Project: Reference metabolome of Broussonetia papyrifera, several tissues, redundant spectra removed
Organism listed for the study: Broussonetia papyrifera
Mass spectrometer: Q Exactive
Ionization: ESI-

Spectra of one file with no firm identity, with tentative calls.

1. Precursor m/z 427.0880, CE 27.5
337.0932: 25 <C16H17O8- loss of C2H2O4> / 221.0818: 15 <C12H13O4-> / 191.0562: 16 <C7H11O6-> / 188.0477: 15 <C11H8O3-•> / 173.0455: 80 <C7H9O5-> / 163.0764: 17 <C10H11O2-> / 163.0400: 19 <C9H7O3-> / 148.0529: 16 <C9H8O2-•> / 93.0345: 14 <C6H5O-> / 88.9881: 100 <C2HO4-> / 88.0040: 16 / 71.0140: 14 <C3H3O2-> / 61.9883: 33 / 59.0138: 19 <C2H3O2->
ID: Ion formula probably C18H19O12-.

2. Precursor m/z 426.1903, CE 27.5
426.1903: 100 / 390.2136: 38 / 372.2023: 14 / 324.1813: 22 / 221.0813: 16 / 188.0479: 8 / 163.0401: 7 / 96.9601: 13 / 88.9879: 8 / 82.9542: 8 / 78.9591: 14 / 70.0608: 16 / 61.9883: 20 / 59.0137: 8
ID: Neutral losses: HCl to 390.2136. Small ions: 59.0137 C2H3O2-.

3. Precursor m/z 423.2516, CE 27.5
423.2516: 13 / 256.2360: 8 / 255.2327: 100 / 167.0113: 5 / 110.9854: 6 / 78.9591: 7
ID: The ion is C20H40O7P-.
